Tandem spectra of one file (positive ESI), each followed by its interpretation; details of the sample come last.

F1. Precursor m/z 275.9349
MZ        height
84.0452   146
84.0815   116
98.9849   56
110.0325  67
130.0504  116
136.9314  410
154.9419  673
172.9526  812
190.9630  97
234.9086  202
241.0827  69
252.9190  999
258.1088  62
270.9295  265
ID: Reads as inorganic or metal-containing ion. Retention time: 0.7 min.

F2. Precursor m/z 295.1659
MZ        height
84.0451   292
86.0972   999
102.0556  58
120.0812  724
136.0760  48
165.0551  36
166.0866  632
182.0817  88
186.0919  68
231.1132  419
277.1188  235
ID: [M+H]+ of C15H22N2O4; a weak lead is H-Leu-Tyr-OH, CC(C)CC(N)C(=O)NC(Cc1ccc(O)cc1)C(=O)O or something close to it. Class: Carboxylic acids and derivatives. Retention time: 1.9 min.
Peak assignments: 231.1132 = C13H15N2O2+ (loss of C2H8O2); 186.0919 = C12H12NO+; 182.0817 = C9H12NO3+; 166.0866 = C9H12NO2+; 136.0760 = C8H10NO+; 120.0812 = C8H10N+; 102.0556 = C4H8NO2+; 86.0972 = C5H12N+; 84.0451 = C4H6NO+
Candidates for C15H22N2O4 [M+H]+, with the chance of each: H-Leu-Tyr-OH, CC(C)CC(N)C(=O)NC(Cc1ccc(O)cc1)C(=O)O 55%; Ile-Tyr, CCC(C)C(N)C(=O)NC(Cc1ccc(O)cc1)C(=O)O 11%; none of these 34%

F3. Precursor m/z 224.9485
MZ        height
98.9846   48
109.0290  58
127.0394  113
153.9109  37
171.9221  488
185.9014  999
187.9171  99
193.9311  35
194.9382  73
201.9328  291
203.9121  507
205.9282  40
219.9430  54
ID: Reads as inorganic or metal-containing ion. Retention time: 0.7 min.

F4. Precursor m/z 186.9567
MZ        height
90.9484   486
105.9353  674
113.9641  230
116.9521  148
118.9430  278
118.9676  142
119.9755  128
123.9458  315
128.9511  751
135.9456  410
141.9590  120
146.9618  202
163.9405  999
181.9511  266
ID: Reads as inorganic or metal-containing ion. Retention time: 2.2 min.

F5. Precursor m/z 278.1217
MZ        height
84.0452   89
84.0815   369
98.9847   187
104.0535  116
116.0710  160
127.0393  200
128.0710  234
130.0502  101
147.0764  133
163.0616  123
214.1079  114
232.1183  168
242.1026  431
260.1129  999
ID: Losses from the precursor: H2O to 260.1129. Small ions: 128.0710 C6H10NO2+, 116.0710 C5H10NO2+, 84.0815 C5H10N+, 84.0452 C4H6NO+. Often a marker: 84.0815 (lysine or pipecolate immonium); isomers are possible. No confident formula. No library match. Retention time: 0.7 min.

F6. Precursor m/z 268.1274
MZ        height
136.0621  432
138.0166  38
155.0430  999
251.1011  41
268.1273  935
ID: Ion C10H19N3NaO4+, likely [M+Na]+ of C10H19N3O4; structure open. Class: Carboxylic acids and derivatives. Retention time: 1.0 min.
Peak assignments: 268.1273 = precursor; 251.1011 = C10H16N2NaO4+ (loss of NH3); 155.0430 = C4H8N2NaO3+
Candidates for C10H19N3O4 [M+Na]+, with the chance of each: Ile-Asn, CCC(C)C(N)C(=O)NC(CC(N)=O)C(=O)O 9%; leucylasparagine, CC(C)CC(N)C(=O)NC(CC(N)=O)C(=O)O 5%; none of these 86%

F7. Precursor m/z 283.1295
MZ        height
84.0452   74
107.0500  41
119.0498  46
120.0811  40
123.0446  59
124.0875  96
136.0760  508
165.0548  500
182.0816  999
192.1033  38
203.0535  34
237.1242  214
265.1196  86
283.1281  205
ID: [M+H]+ of C13H18N2O5; a weak lead is Thr-Tyr, CC(O)C(N)C(=O)NC(Cc1ccc(O)cc1)C(=O)O or something close to it. Retention time: 0.9 min.
Peak assignments: 283.1281 = precursor; 265.1196 = C13H17N2O4+ (loss of H2O); 237.1242 = C12H17N2O3+ (loss of CH2O2); 182.0816 = C9H12NO3+; 165.0548 = C9H9O3+; 136.0760 = C8H10NO+; 123.0446 = C7H7O2+; 120.0811 = C8H10N+; 119.0498 = C8H7O+; 107.0500 = C7H7O+; 84.0452 = C4H6NO+
Candidates for C13H18N2O5 [M+H]+, with the chance of each: Thr-Tyr, CC(O)C(N)C(=O)NC(Cc1ccc(O)cc1)C(=O)O 67%; none of these 33%

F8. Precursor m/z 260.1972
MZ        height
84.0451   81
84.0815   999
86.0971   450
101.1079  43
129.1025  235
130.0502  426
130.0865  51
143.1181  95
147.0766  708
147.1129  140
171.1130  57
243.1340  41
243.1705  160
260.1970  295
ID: [M+H]+ of C12H25N3O3; probably H-Lys-Leu-OH, CC(C)CC(NC(=O)C(N)CCCCN)C(=O)O or a near isomer. Retention time: 0.8 min.
Peak assignments: 260.1970 = precursor; 243.1705 = C12H23N2O3+ (loss of NH3); 171.1130 = C8H15N2O2+ (loss of C4H11NO); 147.1129 = C6H15N2O2+; 147.0766 = C5H11N2O3+; 143.1181 = C7H15N2O+; 130.0865 = C6H12NO2+; 130.0502 = C5H8NO3+; 129.1025 = C6H13N2O+; 101.1079 = C5H13N2+; 86.0971 = C5H12N+; 84.0815 = C5H10N+; 84.0451 = C4H6NO+
Candidates for C12H25N3O3 [M+H]+, with the chance of each: Lysyl-Isoleucine, CCC(C)C(NC(=O)C(N)CCCCN)C(=O)O 9%; isoleucyl-lysine, CCC(C)C(N)C(=O)NC(CCCCN)C(=O)O 5%; H-Lys-Leu-OH, CC(C)CC(NC(=O)C(N)CCCCN)C(=O)O 5%; 6-amino-2-(2-aminohexanoylamino)hexanoic acid, CCCCC(N)C(=O)NC(CCCCN)C(=O)O 3%; none of these 78%

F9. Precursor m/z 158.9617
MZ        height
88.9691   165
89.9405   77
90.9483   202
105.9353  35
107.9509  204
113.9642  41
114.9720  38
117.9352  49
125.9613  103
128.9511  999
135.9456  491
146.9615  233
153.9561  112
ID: Reads as inorganic or metal-containing ion. Retention time: 1.5 min.

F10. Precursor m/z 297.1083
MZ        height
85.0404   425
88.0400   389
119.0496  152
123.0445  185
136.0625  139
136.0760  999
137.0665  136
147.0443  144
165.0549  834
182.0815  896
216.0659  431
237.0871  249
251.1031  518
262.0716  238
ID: [M+H]+ of C13H16N2O6; probably Aspartyltyrosine, NC(CC(=O)O)C(=O)NC(Cc1ccc(O)cc1)C(=O)O or a near isomer. Class: Carboxylic acids and derivatives. Retention time: 1.0 min.
Peak assignments: 262.0716 = C13H12NO5+ (loss of H2O + NH3); 251.1031 = C12H15N2O4+ (loss of CH2O2); 216.0659 = C12H10NO3+ (loss of CH7NO3); 182.0815 = C9H12NO3+; 165.0549 = C9H9O3+; 147.0443 = C9H7O2+; 136.0760 = C8H10NO+; 123.0445 = C7H7O2+; 119.0496 = C8H7O+; 88.0400 = C3H6NO2+; 85.0404 = C3H5N2O+
Candidates for C13H16N2O6 [M+H]+, with the chance of each: Aspartyltyrosine, NC(CC(=O)O)C(=O)NC(Cc1ccc(O)cc1)C(=O)O 72%; NC(CC(=O)NC(Cc1ccc(O)cc1)C(=O)O)C(=O)O 4%; none of these 24%

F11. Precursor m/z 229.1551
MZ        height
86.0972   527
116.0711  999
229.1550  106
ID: [M+H]+ of C11H20N2O3; a weak lead is H-Ile-Pro-OH, CCC(C)C(N)C(=O)N1CCCC1C(=O)O or something close to it. Retention time: 1.6 min.
Peak assignments: 229.1550 = precursor; 116.0711 = C5H10NO2+; 86.0972 = C5H12N+
Candidates for C11H20N2O3 [M+H]+, with the chance of each: H-Ile-Pro-OH, CCC(C)C(N)C(=O)N1CCCC1C(=O)O 39%; Leucylproline, CC(C)CC(N)C(=O)N1CCCC1C(=O)O 20%; none of these 41%

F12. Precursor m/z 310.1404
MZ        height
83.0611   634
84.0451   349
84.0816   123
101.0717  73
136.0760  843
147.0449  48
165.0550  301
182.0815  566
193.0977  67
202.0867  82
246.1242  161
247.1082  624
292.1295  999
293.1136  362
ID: [M+H]+ of C14H19N3O5; probably Gln-Tyr, NC(=O)CCC(N)C(=O)NC(Cc1ccc(O)cc1)C(=O)O or a near isomer. Retention time: 0.9 min.
Peak assignments: 293.1136 = C14H17N2O5+ (loss of NH3); 292.1295 = C14H18N3O4+ (loss of H2O); 247.1082 = C13H15N2O3+ (loss of CH5NO2); 246.1242 = C13H16N3O2+ (loss of CH2O2 + H2O); 202.0867 = C12H12NO2+; 193.0977 = C10H13N2O2+; 182.0815 = C9H12NO3+; 165.0550 = C9H9O3+; 147.0449 = C9H7O2+; 136.0760 = C8H10NO+; 101.0717 = C4H9N2O+; 84.0816 = C5H10N+; 84.0451 = C4H6NO+; 83.0611 = C4H7N2+
Candidates for C14H19N3O5 [M+H]+, with the chance of each: Gln-Tyr, NC(=O)CCC(N)C(=O)NC(Cc1ccc(O)cc1)C(=O)O 72%; none of these 28%

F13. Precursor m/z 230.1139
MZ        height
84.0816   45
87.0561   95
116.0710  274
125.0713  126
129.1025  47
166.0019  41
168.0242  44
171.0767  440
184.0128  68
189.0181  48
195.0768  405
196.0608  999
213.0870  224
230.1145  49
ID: The ion is C9H16N3O4+. Retention time: 0.6 min.
Peak assignments: 230.1145 = precursor; 195.0768 = C9H11N2O3+ (loss of H2O + NH3); 171.0767 = C7H11N2O3+ (loss of C2H5NO); 129.1025 = C6H13N2O+; 125.0713 = C6H9N2O+; 116.0710 = C5H10NO2+; 87.0561 = C3H7N2O+; 84.0816 = C5H10N+

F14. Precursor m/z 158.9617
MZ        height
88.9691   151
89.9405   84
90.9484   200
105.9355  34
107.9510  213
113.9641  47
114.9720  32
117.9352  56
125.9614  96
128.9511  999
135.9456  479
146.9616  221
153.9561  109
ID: Reads as inorganic or metal-containing ion. Retention time: 2.1 min.

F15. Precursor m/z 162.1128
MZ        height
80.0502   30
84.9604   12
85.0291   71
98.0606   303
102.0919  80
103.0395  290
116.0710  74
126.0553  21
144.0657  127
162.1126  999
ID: The ion is C7H16NO3+. A better scan would help confirm this. Retention time: 0.6 min.
Peak assignments: 162.1126 = precursor; 116.0710 = C5H10NO2+ (loss of C2H6O); 103.0395 = C4H7O3+ (loss of C3H9N); 102.0919 = C5H12NO+ (loss of C2H4O2); 98.0606 = C5H8NO+ (loss of C2H8O2); 85.0291 = C4H5O2+ (loss of C3H11NO); 80.0502 = C5H6N+ (loss of C2H10O3)

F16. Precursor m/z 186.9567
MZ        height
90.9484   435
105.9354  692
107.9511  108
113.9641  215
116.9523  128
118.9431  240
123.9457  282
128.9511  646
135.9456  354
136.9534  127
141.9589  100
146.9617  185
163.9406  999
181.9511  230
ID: Reads as inorganic or metal-containing ion. Retention time: 1.3 min.

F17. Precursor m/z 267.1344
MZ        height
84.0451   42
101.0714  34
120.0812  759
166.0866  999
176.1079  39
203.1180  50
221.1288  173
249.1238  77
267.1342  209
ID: [M+H]+ of C13H18N2O4; probably H-Thr-Phe-OH, CC(O)C(N)C(=O)NC(Cc1ccccc1)C(=O)O or a near isomer. Retention time: 1.7 min.
Peak assignments: 267.1342 = precursor; 249.1238 = C13H17N2O3+ (loss of H2O); 221.1288 = C12H17N2O2+ (loss of CH2O2); 203.1180 = C12H15N2O+ (loss of CH2O2 + H2O); 166.0866 = C9H12NO2+; 120.0812 = C8H10N+; 84.0451 = C4H6NO+
Candidates for C13H18N2O4 [M+H]+, with the chance of each: H-Thr-Phe-OH, CC(O)C(N)C(=O)NC(Cc1ccccc1)C(=O)O 86%; none of these 14%

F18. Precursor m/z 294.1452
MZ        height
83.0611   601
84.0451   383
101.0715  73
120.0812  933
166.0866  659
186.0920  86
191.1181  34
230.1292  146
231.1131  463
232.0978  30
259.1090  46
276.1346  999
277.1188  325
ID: [M+H]+ of C14H19N3O4; a weak lead is Gln-Phe, NC(=O)CCC(N)C(=O)NC(Cc1ccccc1)C(=O)O or something close to it. Retention time: 1.5 min.
Peak assignments: 277.1188 = C14H17N2O4+ (loss of NH3); 276.1346 = C14H18N3O3+ (loss of H2O); 259.1090 = C14H15N2O3+ (loss of H2O + NH3); 231.1131 = C13H15N2O2+ (loss of CH5NO2); 230.1292 = C13H16N3O+ (loss of CH2O2 + H2O); 186.0920 = C12H12NO+; 166.0866 = C9H12NO2+; 120.0812 = C8H10N+; 101.0715 = C4H9N2O+; 84.0451 = C4H6NO+; 83.0611 = C4H7N2+
Candidates for C14H19N3O4 [M+H]+, with the chance of each: Gln-Phe, NC(=O)CCC(N)C(=O)NC(Cc1ccccc1)C(=O)O 69%; none of these 31%

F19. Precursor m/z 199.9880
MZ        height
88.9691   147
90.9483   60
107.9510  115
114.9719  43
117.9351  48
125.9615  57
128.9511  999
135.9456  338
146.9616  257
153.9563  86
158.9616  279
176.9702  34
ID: Reads as inorganic or metal-containing ion. Retention time: 1.0 min.

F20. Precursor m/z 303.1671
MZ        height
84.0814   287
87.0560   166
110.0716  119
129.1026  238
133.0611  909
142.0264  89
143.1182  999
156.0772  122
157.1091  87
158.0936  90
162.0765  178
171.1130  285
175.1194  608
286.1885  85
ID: Ion C12H23N4O5+, likely [M+H]+ of C12H22N4O5; structure open. Retention time: 0.6 min.
Peak assignments: 175.1194 = C6H15N4O2+; 171.1130 = C8H15N2O2+; 162.0765 = C6H12NO4+; 158.0936 = C6H12N3O2+; 157.1091 = C6H13N4O+; 156.0772 = C6H10N3O2+; 143.1182 = C7H15N2O+; 133.0611 = C4H9N2O3+; 129.1026 = C6H13N2O+; 110.0716 = C5H8N3+; 87.0560 = C3H7N2O+; 84.0814 = C5H10N+

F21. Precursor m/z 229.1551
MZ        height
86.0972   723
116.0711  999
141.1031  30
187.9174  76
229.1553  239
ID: [M+H]+ of C11H20N2O3; a weak lead is H-Ile-Pro-OH, CCC(C)C(N)C(=O)N1CCCC1C(=O)O or something close to it. Retention time: 1.2 min.
Peak assignments: 229.1553 = precursor; 116.0711 = C5H10NO2+; 86.0972 = C5H12N+
Candidates for C11H20N2O3 [M+H]+, with the chance of each: H-Ile-Pro-OH, CCC(C)C(N)C(=O)N1CCCC1C(=O)O 9%; Leucylproline, CC(C)CC(N)C(=O)N1CCCC1C(=O)O 9%; none of these 82%

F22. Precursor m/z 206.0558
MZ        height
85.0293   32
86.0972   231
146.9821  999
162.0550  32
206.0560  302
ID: Likely Phosphocholine, C[N+](C)(C)CCOP(=O)([O-])O (C5H14NO4P, [M+Na]+). Class: Organic phosphoric acids and derivatives. Retention time: 0.7 min.
Peak assignments: 206.0560 = precursor; 146.9821 = C2H5NaO4P+ (loss of C3H9N); 86.0972 = C5H12N+
Candidates for C5H14NO4P [M+Na]+, with the chance of each: Phosphocholine, C[N+](C)(C)CCOP(=O)([O-])O 72%; none of these 28%

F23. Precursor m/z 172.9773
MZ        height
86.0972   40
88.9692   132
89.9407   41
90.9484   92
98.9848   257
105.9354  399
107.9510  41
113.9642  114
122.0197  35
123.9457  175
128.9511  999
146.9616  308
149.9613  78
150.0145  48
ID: Reads as inorganic or metal-containing ion. Retention time: 0.7 min.

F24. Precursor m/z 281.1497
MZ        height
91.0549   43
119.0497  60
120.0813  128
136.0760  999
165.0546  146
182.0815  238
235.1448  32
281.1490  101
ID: Ion C14H21N2O4+, likely [M+H]+ of C14H20N2O4; structure open. Class: Carboxylic acids and derivatives. Retention time: 1.1 min.
Peak assignments: 281.1490 = precursor; 182.0815 = C9H12NO3+ (loss of C5H9NO); 165.0546 = C9H9O3+; 136.0760 = C8H10NO+; 120.0813 = C8H10N+; 119.0497 = C8H7O+; 91.0549 = C7H7+
Candidates for C14H20N2O4 [M+H]+, with the chance of each: Val-Tyr, CC(C)C(N)C(=O)NC(Cc1ccc(O)cc1)C(=O)O 13%; 2-(5-aminopentanoylamino)-3-(4-hydroxyphenyl)propanoic acid, NCCCCC(=O)NC(Cc1ccc(O)cc1)C(=O)O 9%; Tyrosyl-Valine, CC(C)C(NC(=O)C(N)Cc1ccc(O)cc1)C(=O)O 6%; none of these 72%

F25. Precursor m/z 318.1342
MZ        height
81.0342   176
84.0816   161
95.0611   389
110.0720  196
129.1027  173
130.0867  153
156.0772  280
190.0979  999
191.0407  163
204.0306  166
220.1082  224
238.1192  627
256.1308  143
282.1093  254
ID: Ion formula probably C17H20NO5+. A better scan would help confirm this. Retention time: 0.6 min.

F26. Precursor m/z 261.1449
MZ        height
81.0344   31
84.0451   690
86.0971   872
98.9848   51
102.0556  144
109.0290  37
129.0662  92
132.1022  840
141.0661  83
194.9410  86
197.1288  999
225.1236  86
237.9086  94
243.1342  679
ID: [M+H]+ of C11H20N2O5; a weak lead is Glu-Leu, CC(C)CC(NC(=O)C(N)CCC(=O)O)C(=O)O or something close to it. Retention time: 1.2 min.
Peak assignments: 243.1342 = C11H19N2O4+ (loss of H2O); 225.1236 = C11H17N2O3+ (loss of 2 H2O); 197.1288 = C10H17N2O2+ (loss of CH2O2 + H2O); 141.0661 = C6H9N2O2+; 132.1022 = C6H14NO2+; 129.0662 = C5H9N2O2+; 102.0556 = C4H8NO2+; 86.0971 = C5H12N+; 84.0451 = C4H6NO+
Candidates for C11H20N2O5 [M+H]+, with the chance of each: Glu-Leu, CC(C)CC(NC(=O)C(N)CCC(=O)O)C(=O)O 41%; none of these 59%

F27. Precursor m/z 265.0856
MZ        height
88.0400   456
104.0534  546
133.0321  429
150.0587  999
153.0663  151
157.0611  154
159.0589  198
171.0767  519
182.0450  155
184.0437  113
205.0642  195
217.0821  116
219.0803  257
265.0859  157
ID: [M+H]+ of C9H16N2O5S; a weak lead is Asp-Met, CSCCC(NC(=O)C(N)CC(=O)O)C(=O)O or something close to it. Class: Carboxylic acids and derivatives. Retention time: 0.8 min.
Peak assignments: 265.0859 = precursor; 219.0803 = C8H15N2O3S+ (loss of CH2O2); 217.0821 = C8H13N2O5+ (loss of CH4S); 205.0642 = C7H13N2O3S+ (loss of C2H4O2); 184.0437 = C8H10NO2S+ (loss of CH7NO3); 182.0450 = C8H8NO4+ (loss of CH9NOS); 171.0767 = C7H11N2O3+ (loss of C2H6O2S); 159.0589 = C6H11N2OS+; 157.0611 = C6H9N2O3+; 153.0663 = C7H9N2O2+; 150.0587 = C5H12NO2S+; 133.0321 = C5H9O2S+; 104.0534 = C4H10NS+; 88.0400 = C3H6NO2+
Candidates for C9H16N2O5S [M+H]+, with the chance of each: Asp-Met, CSCCC(NC(=O)C(N)CC(=O)O)C(=O)O 64%; none of these 36%

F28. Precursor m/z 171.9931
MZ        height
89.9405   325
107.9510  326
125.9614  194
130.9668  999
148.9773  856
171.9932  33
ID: Reads as inorganic or metal-containing ion. Retention time: 1.0 min.

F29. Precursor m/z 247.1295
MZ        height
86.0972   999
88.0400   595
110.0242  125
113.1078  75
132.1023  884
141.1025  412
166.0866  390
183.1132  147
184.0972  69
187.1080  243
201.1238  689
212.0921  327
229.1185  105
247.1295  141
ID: Ion C10H19N2O5+, likely [M+H]+ of C10H18N2O5; structure open. Class: Carboxylic acids and derivatives. Retention time: 1.3 min.
Peak assignments: 247.1295 = precursor; 229.1185 = C10H17N2O4+ (loss of H2O); 212.0921 = C10H14NO4+ (loss of H2O + NH3); 201.1238 = C9H17N2O3+ (loss of CH2O2); 187.1080 = C8H15N2O3+ (loss of C2H4O2); 184.0972 = C9H14NO3+ (loss of CH5NO2); 183.1132 = C9H15N2O2+ (loss of CH2O2 + H2O); 166.0866 = C9H12NO2+ (loss of CH7NO3); 141.1025 = C7H13N2O+; 132.1023 = C6H14NO2+; 113.1078 = C6H13N2+; 110.0242 = C5H4NO2+; 88.0400 = C3H6NO2+; 86.0972 = C5H12N+
Candidates for C10H18N2O5 [M+H]+, with the chance of each: aspartylleucine, CC(C)CC(NC(=O)C(N)CC(=O)O)C(=O)O 30%; Asp-Ile, CCC(C)C(NC(=O)C(N)CC(=O)O)C(=O)O 23%; none of these 47%

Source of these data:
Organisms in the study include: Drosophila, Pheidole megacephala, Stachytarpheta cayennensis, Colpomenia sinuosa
Acquired on: Q Exactive
Extract: methanol-water (4:1)
Latitude and longitude as deposited: 21.64 N, 158.05 W
Material: insect
Method: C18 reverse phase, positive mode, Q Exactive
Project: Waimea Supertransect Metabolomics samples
